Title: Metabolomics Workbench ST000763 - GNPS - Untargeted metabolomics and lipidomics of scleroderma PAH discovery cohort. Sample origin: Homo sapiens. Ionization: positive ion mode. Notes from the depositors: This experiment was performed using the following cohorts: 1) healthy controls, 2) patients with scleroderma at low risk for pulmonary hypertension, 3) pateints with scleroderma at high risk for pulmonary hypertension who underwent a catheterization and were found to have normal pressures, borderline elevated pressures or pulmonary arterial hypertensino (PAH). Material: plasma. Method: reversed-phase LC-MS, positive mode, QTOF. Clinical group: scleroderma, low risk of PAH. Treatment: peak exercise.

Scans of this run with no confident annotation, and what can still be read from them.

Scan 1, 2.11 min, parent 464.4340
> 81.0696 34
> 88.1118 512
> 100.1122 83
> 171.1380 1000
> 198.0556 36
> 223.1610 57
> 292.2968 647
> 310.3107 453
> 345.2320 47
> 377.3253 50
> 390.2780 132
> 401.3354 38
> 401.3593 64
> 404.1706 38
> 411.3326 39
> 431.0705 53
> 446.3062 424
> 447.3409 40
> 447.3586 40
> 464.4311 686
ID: Low-mass fragments fit 100.1122 C6H14N+, 88.1118 C5H14N+. No confident formula. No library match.

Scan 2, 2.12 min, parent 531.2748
> 119.0862 648 <C9H11+>
> 133.0650 129 <C9H9O+>
> 235.1484 31 <C18H19+>
> 243.1010 24
> 261.1131 13
> 263.1280 62 <C15H19O4+>
> 307.1179 50 <C16H19O6+>
> 397.1994 99 <C24H29O5+ loss of C9H10O>
> 411.1792 82 <C24H27O6+ loss of C9H12>
> 531.2731 1000 <C33H39O6+ (precursor)>
ID: Best ion formula, uncertain: C33H39O6+. Another ion of the same compound would help confirm this. Estimated probability 0.85.

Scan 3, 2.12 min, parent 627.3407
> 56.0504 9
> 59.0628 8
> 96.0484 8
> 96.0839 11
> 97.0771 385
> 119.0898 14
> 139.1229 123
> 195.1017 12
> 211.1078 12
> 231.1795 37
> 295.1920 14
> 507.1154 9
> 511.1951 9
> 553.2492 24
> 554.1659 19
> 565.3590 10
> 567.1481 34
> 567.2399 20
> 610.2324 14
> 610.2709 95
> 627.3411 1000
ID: Low-mass fragments fit 139.1229 C8H15N2+, 97.0771 C5H9N2+. No confident formula. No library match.

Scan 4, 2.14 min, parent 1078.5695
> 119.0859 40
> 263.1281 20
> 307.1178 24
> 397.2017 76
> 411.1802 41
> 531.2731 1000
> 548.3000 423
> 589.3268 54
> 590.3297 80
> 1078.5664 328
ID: Best ion formula, uncertain: C66H80NO12+. Another ion of the same compound would help confirm this. Much of the strong signal is not assigned to this ion.

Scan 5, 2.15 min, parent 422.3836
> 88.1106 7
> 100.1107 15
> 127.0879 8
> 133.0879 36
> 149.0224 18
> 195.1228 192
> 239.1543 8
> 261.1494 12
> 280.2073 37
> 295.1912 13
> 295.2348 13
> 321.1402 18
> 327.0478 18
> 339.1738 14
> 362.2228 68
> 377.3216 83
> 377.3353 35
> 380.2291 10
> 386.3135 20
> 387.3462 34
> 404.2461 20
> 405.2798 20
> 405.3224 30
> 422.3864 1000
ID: Best ion formula, uncertain: C23H52NO5+. This scan alone may not settle the call.

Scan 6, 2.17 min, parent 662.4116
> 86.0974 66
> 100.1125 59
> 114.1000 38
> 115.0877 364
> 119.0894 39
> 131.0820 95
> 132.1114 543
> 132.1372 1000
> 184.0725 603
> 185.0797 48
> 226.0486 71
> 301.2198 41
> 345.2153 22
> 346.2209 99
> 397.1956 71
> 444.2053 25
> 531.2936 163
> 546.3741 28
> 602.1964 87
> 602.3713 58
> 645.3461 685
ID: Low-mass fragments fit 115.0877 C5H11N2O+, 100.1125 C6H14N+, 86.0974 C5H12N+. No confident formula. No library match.

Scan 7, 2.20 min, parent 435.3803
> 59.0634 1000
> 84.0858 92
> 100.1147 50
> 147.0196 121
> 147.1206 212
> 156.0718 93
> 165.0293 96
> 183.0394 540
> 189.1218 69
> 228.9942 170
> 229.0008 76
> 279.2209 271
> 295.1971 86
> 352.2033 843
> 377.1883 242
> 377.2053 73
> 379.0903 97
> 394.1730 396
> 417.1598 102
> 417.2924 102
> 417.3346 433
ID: The ion is C23H51N2O5+. Another ion of the same compound would help confirm this.

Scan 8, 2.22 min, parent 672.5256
> 89.0617 21
> 133.0863 54 <C6H13O3+>
> 177.1124 35 <C8H17O4+>
> 221.1377 11 <C10H21O5+>
> 265.1642 8
> 295.1944 32 <C20H25NO+•>
> 296.1970 23
> 309.1909 7
> 371.2297 8
> 415.2574 13
> 459.2785 238 <C20H43O11+>
> 489.3549 24
> 551.4344 10
> 552.4366 59 <C33H60O6+•>
> 612.4634 11
> 613.3455 31
> 655.4982 25 <C34H71O11+ loss of NH3>
> 670.3764 6
> 672.5238 1000 <C34H74NO11+ (precursor)>
ID: Ion C34H74NO11+, likely [M+NH4]+ of C34H70O11; structure open. Likely class: Organooxygen compounds. Estimated probability 0.86.
Ranked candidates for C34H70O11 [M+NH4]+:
  CCCCCCCCCCCCCCOCCOCCOCCOCCOCCOCCOCCOCCOCCOCCO, p=35%
  CCCCCCCCCCCCC(C)OCCOCCOCCOCCOCCOCCOCCOCCOCCOCCO (in silico), p=5%
  not listed, p=60%

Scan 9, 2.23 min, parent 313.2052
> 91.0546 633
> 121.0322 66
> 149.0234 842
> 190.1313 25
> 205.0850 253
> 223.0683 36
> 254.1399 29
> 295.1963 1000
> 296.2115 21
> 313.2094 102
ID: Mass differences fit H2O to 295.1963. Low-mass fragments fit 91.0546 C7H7+. Possible markers: 91.0546 (benzyl or tropylium). No confident formula. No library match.

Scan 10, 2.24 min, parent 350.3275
> 89.0611 243
> 133.0859 77
> 151.0968 1000 <C6H15O4+ loss of C13H29N>
> 333.2999 417 <C19H41O4+ loss of NH3>
> 350.3272 332 <C19H44NO4+ (precursor)>
ID: [M+NH4]+ of C19H40O4; a weak lead is 2-[2-(2-tridecoxyethoxy)ethoxy]ethanol, CCCCCCCCCCCCCOCCOCCOCCO or something close to it. Likely class: Organooxygen compounds. Estimated probability 0.51.
Ranked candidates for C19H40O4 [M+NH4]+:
  2-[2-(2-tridecoxyethoxy)ethoxy]ethanol, CCCCCCCCCCCCCOCCOCCOCCO, p=51%
  not listed, p=49%

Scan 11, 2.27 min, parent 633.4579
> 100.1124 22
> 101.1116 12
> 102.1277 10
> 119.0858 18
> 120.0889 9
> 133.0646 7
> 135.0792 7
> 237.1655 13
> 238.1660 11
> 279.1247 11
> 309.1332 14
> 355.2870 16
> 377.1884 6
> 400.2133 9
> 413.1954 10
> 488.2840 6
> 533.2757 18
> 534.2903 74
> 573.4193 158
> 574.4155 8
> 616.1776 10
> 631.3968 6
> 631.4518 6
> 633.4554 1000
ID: Best ion formula, uncertain: C32H66NaO10+. Another ion of the same compound would help confirm this.

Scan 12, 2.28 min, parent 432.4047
> 55.0585 13
> 83.0866 42 <C6H11+>
> 100.1128 498 <C6H14N+>
> 119.0863 167 <C9H11+>
> 133.0654 17
> 133.0891 10
> 135.0806 70 <C9H11O+>
> 281.1359 31
> 331.1879 10
> 415.2124 384
> 415.2578 36
> 432.4060 1000 <C25H54NO4+ (precursor)>
ID: Best ion formula, uncertain: C25H54NO4+. Estimated probability 0.58.

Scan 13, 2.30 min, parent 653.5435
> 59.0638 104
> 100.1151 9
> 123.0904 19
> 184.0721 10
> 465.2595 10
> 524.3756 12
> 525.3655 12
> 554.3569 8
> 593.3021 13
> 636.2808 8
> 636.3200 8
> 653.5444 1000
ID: Best ion formula, uncertain: C38H73N2O6+. Another ion of the same compound would help confirm this.

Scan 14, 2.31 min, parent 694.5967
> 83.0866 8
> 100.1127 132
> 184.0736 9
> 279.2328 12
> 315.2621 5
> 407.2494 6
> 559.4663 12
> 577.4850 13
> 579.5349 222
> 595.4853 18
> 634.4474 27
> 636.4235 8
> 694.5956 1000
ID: Ranked ion formulas (unconfirmed): C42H80NO6+ (73% of fragment height). Assuming C42H80NO6+: assigned ions: 579.5349 C37H71O4+, 577.4850 C36H65O5+, 279.2328 C18H31O2+. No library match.

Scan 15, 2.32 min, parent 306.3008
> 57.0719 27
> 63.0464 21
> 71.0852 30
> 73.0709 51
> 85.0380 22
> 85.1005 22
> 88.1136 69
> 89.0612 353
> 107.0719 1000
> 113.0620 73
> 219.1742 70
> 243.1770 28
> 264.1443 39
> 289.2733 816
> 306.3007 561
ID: Best ion formula, uncertain: C17H40NO3+. Another ion of the same compound would help confirm this.

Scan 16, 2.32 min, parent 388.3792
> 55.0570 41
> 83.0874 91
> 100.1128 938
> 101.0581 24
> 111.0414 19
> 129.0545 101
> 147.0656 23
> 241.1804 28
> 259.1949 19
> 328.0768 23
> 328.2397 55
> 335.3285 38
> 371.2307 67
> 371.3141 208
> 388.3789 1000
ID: Low-mass fragments fit 100.1128 C6H14N+. Ranked ion formulas (unconfirmed): C23H50NO3+ (31% of fragment height). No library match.
